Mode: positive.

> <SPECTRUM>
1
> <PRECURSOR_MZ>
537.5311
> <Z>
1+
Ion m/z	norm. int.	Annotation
281.2915	73
282.2766	1000	C18H36NO+
283.2791	85
END
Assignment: Tentatively N-[2-(hexadecanoylamino)ethyl]hexadecanamide, CCCCCCCCCCCCCCCC(=O)NCCNC(=O)CCCCCCCCCCCCCCC or a related isomer (C34H68N2O2, [M+H]+). Eluted at 1128 s. CE 41.
Possible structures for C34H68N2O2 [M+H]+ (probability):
0.68 N-[2-(hexadecanoylamino)ethyl]hexadecanamide, CCCCCCCCCCCCCCCC(=O)NCCNC(=O)CCCCCCCCCCCCCCC
0.32 not listed

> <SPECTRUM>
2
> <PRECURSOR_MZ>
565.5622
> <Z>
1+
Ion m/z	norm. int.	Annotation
281.2935	69	C18H37N2+
282.2763	1000	C18H36NO+
283.2804	40
309.3211	46
310.3080	761	C20H40NO+
311.3076	31
END
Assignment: Likely N-[2-(hexadecanoylamino)ethyl]octadecanamide, CCCCCCCCCCCCCCCCCC(=O)NCCNC(=O)CCCCCCCCCCCCCCC or a close isomer (C36H72N2O2, [M+H]+). Eluted at 1128 s. CE 43.
Possible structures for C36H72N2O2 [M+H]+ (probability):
0.72 N-[2-(hexadecanoylamino)ethyl]octadecanamide, CCCCCCCCCCCCCCCCCC(=O)NCCNC(=O)CCCCCCCCCCCCCCC
0.28 not listed

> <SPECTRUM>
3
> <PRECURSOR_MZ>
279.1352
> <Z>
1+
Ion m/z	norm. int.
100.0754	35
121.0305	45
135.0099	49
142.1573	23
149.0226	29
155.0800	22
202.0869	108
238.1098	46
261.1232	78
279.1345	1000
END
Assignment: Ion formula probably C11H23N2O4S+. Eluted at 1128 s. CE 20.

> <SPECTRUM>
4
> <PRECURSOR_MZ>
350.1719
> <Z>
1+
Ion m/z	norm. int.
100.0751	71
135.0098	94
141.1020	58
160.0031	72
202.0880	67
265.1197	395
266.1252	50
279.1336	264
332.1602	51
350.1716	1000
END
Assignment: Losses from the precursor: H2O to 332.1602. Small ions: 100.0751 C5H10NO+. Eluted at 1129 s. CE 26.

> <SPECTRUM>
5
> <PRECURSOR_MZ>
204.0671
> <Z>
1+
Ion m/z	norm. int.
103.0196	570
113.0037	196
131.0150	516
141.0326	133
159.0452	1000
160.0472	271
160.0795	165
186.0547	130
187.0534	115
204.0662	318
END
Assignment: Losses from the precursor: CH3NO to 159.0452, C3H9NO2 to 113.0037. Eluted at 1132 s. CE 14.

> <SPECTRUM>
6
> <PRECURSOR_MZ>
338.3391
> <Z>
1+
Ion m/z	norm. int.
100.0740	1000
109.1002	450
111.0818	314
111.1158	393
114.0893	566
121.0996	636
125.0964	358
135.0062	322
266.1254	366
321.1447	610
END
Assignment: Ion formula probably C22H44NO+. Much of the strong signal is not assigned to this ion. Eluted at 1132 s. CE 24.6.

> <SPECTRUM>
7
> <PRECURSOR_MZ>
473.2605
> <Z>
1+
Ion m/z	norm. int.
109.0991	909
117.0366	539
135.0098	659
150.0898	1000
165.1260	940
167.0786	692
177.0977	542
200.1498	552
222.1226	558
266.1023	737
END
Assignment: Small ions: 165.1260 C11H17O+, 150.0898 C9H12NO+. Eluted at 1133 s. CE 35.4.

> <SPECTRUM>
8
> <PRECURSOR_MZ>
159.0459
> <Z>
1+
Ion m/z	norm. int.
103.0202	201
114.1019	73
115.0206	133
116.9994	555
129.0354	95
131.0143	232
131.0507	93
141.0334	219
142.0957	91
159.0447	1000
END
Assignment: Losses from the precursor: CO to 131.0507, C2H4 to 131.0143, CH2O to 129.0354, C3H6 to 116.9994. Eluted at 1135 s. CE 10.

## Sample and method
Species: Homo sapiens
Mass spectrometer: Agilent 6550 QTOF
Run details: method: HILIC positive mode; material: follicular fluid; sample source: Follicular fluid; fertility status: Control
Title: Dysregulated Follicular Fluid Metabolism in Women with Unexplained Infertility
